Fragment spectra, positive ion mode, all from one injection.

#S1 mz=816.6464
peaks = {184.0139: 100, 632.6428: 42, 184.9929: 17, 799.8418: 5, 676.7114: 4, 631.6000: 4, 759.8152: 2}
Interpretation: Tentative composition C46H91NO8P+. Estimated probability 0.51. It comes off at 3838 s.

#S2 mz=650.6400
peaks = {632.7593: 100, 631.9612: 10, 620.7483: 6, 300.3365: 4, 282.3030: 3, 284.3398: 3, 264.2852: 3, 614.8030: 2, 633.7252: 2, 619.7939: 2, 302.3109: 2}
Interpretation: The ion is C42H84NO3+. A better scan would help confirm this. Much of the strong signal is not assigned to this ion. It comes off at 3913 s.

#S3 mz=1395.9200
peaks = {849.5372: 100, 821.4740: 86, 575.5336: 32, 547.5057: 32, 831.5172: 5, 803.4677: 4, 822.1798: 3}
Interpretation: Tentative composition C75H138NaO17P2+. A better scan would help confirm this. Much of the strong signal is not assigned to this ion. It comes off at 3898 s.

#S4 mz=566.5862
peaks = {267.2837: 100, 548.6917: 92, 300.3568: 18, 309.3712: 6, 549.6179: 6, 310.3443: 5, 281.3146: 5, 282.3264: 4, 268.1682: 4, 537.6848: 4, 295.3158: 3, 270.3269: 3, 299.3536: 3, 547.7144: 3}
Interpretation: The ion is C37H76NO2+. A better scan would help confirm this. Much of the strong signal is not assigned to this ion. It comes off at 3883 s.

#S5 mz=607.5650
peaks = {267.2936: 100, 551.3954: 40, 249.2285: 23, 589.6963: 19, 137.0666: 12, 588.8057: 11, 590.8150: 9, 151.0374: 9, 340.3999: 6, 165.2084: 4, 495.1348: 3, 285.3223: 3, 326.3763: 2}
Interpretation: The ion is C39H75O4+. A better scan would help confirm this. It comes off at 3930 s.

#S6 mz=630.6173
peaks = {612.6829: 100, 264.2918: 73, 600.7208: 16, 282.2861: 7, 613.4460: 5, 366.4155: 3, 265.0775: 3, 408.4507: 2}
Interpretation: The ion is C42H80NO2+. A better scan would help confirm this. Much of the strong signal is not assigned to this ion. It comes off at 3847 s.

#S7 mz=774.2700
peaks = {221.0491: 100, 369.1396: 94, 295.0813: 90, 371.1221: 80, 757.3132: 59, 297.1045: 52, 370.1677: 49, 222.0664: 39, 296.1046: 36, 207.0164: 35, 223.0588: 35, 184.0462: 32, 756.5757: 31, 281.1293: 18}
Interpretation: Likely siloxane background ion. A better scan would help confirm this. Estimated probability 0.93. It comes off at 3924 s.

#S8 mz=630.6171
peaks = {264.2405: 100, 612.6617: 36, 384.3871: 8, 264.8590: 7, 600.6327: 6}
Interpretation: Tentative composition C42H80NO2+. A better scan would help confirm this. Much of the strong signal is not assigned to this ion. It comes off at 3911 s.

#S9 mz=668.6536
peaks = {650.6438: (100, "C42H84NO3+ (loss of H2O)"), 300.2894: (46, "C18H38NO2+"), 282.2787: (44, "C18H36NO+"), 264.2681: (30, "C18H34N+"), 632.6326: (20, "C42H82NO2+ (loss of 2 H2O)"), 318.2998: (19, "C18H40NO3+"), 328.3204: (13, "C20H42NO2+"), 310.3100: (13, "C20H40NO+"), 368.3882: (12, "C24H50NO+"), 265.2521: (10, "C18H33O+"), 292.2994: (9, "C20H38N+"), 346.3306: (5, "C20H44NO3+"), 668.6595: (3, "precursor"), 95.0854: 3}
Interpretation: Probably Cer 42:0;O3, C42H85NO4, as [M+H]+. Estimated probability 0.71. It comes off at 3892 s.

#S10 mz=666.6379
peaks = {648.6278: (100, "C42H82NO3+ (loss of H2O)"), 284.2944: (34, "C18H38NO+"), 266.2838: (25, "C18H36N+"), 630.6168: (13, "C42H80NO2+ (loss of 2 H2O)"), 282.2786: (8, "C18H36NO+"), 300.2893: (8, "C18H38NO2+"), 95.0854: (6, "C7H11+"), 264.2681: (6, "C18H34N+"), 109.1011: (4, "C8H13+"), 97.1010: 3, 318.2998: 3, 254.2839: 3, 123.1166: 3, 265.2519: 2}
Interpretation: A weak lead: Cer 42:1;O3, C42H83NO4, [M+H]+. Estimated probability 0.61. It comes off at 3841 s.

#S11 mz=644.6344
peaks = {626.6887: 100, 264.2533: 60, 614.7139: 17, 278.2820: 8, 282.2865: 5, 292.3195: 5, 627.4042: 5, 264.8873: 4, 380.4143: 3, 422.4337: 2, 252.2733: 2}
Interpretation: The ion is C43H82NO2+. A better scan would help confirm this. Much of the strong signal is not assigned to this ion. It comes off at 3898 s.

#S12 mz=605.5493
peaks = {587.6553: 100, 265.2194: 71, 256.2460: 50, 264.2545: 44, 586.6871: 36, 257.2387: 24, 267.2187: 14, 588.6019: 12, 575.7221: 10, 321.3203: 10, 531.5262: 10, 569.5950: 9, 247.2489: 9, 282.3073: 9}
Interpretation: The ion is C39H73O4+. A better scan would help confirm this. It comes off at 3922 s.

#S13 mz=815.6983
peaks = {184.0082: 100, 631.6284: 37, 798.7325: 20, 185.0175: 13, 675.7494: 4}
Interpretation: Tentative composition C47H96N2O6P+. It comes off at 3924 s.

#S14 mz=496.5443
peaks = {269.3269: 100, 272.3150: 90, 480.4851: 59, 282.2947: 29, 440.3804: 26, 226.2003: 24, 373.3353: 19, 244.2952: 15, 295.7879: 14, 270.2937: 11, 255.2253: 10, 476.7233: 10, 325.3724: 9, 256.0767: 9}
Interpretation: Tentative composition C33H70NO+. A better scan would help confirm this. It comes off at 3923 s.

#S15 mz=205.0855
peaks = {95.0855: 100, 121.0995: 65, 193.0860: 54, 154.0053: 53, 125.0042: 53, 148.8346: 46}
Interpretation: Tentative composition C12H13O3+. It comes off at 3921 s.

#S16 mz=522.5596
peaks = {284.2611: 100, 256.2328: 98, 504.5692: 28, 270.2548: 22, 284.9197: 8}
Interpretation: Tentative composition C35H72NO+. A better scan would help confirm this. It comes off at 3887 s.

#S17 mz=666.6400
peaks = {648.6276: (100, "C42H82NO3+ (loss of H2O)"), 282.2778: (22, "C18H36NO+"), 300.2889: (20, "C18H38NO2+"), 318.3023: 14, 264.2693: (12, "C18H34N+"), 630.6135: (8, "C42H80NO2+ (loss of 2 H2O)"), 106.9235: 5, 452.1692: 5, 128.9128: 5, 607.2486: 5, 641.8099: 4, 242.8960: 4, 184.1454: 4, 289.6965: 4}
Interpretation: C42H84NO4+; most likely C42H83NO4 as [M+H]+. No structure assigned. A better scan would help confirm this. Estimated probability 0.90. It comes off at 3904 s.

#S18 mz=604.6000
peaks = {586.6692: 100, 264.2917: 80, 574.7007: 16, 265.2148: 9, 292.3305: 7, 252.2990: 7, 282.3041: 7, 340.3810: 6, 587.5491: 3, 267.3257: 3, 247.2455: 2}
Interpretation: The ion is C40H78NO2+. A better scan would help confirm this. Much of the strong signal is not assigned to this ion. It comes off at 3851 s.

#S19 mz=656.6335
peaks = {264.2684: (100, "C18H34N+"), 290.2842: (24, "C20H36N+"), 282.2791: (20, "C18H36NO+"), 252.2684: (12, "C17H34N+"), 292.2998: (12, "C20H38N+"), 262.2530: (9, "C18H32N+"), 308.2948: (4, "C20H38NO+"), 638.6252: 4, 656.6375: (4, "precursor"), 278.2842: 3, 310.3103: 2, 95.0856: 2}
Interpretation: Tentative composition C44H82NO2+. Estimated probability 0.83. It comes off at 3877 s.

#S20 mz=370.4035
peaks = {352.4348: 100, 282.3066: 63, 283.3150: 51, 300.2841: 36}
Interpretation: Tentative composition C24H52NO+. Much of the strong signal is not assigned to this ion. It comes off at 3859 s.

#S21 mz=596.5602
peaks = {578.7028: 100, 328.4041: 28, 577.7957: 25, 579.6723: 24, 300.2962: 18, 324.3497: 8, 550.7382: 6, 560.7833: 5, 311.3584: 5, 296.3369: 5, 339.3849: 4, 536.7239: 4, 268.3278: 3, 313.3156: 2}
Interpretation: Tentative composition C37H74NO4+. It comes off at 3848 s.

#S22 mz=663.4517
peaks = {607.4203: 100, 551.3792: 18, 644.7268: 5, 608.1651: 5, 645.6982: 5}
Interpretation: The ion is C42H64O4P+. A better scan would help confirm this. Much of the strong signal is not assigned to this ion. It comes off at 3894 s.

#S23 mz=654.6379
peaks = {636.6281: (100, "C41H82NO3+ (loss of H2O)"), 300.2892: (77, "C18H38NO2+"), 282.2787: (76, "C18H36NO+"), 264.2680: (52, "C18H34N+"), 318.2997: (28, "C18H40NO3+"), 618.6172: (24, "C41H80NO2+ (loss of 2 H2O)"), 354.3724: (21, "C23H48NO+"), 265.2521: (16, "C18H33O+"), 252.2679: (7, "C17H34N+"), 95.0855: (5, "C7H11+"), 109.1010: (4, "C8H13+"), 654.6322: (3, "precursor"), 270.2781: 3, 97.1010: 3}
Interpretation: Probably Cer 41:0;O3, C41H83NO4, as [M+H]+. Estimated probability 0.78. It comes off at 3844 s.

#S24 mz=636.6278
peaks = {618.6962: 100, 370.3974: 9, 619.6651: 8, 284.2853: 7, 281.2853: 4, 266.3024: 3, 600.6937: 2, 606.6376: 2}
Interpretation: Tentative composition C41H82NO3+. It comes off at 3905 s.

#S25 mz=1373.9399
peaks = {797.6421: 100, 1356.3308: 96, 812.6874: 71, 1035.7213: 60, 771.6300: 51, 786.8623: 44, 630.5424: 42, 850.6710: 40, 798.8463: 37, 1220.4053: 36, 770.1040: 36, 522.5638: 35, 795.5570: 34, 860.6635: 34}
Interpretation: Tentative composition C75H139O17P2+. This ion alone may not settle the call. Much of the strong signal is not assigned to this ion. It comes off at 3890 s.

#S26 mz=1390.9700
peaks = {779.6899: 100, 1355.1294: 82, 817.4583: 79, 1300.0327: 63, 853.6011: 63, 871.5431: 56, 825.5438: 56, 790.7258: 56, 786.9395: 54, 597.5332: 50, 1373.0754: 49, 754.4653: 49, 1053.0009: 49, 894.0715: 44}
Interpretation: Tentative composition C75H142NO17P2+. This ion alone may not settle the call. It comes off at 3887 s.

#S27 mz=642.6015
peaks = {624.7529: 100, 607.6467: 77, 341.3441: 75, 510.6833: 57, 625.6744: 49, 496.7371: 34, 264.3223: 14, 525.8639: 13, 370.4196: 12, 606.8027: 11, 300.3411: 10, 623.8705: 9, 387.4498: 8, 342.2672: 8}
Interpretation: Tentative composition C39H80NO5+. Much of the strong signal is not assigned to this ion. It comes off at 3930 s.

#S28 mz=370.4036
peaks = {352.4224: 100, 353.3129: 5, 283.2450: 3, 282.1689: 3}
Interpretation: Tentative composition C24H52NO+. It comes off at 3920 s.

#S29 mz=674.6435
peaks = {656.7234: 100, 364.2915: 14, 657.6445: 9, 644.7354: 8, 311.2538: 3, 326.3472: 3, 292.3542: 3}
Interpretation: The ion is C44H84NO3+. A better scan would help confirm this. Much of the strong signal is not assigned to this ion. It comes off at 3881 s.

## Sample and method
Organism or sample type: Homo sapiens
MS platform: LTQ Orbitrap Velos
Study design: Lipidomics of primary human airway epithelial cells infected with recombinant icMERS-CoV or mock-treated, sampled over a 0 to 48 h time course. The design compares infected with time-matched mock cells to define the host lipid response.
Sample: extract: MPLEx chloroform/methanol, lipid phase; treatment: icMERS-CoV infection; material: primary human airway epithelial cells; method: lipidomics, positive mode, LC-MS/MS, LTQ Orbitrap Velos; time: 0 h
Data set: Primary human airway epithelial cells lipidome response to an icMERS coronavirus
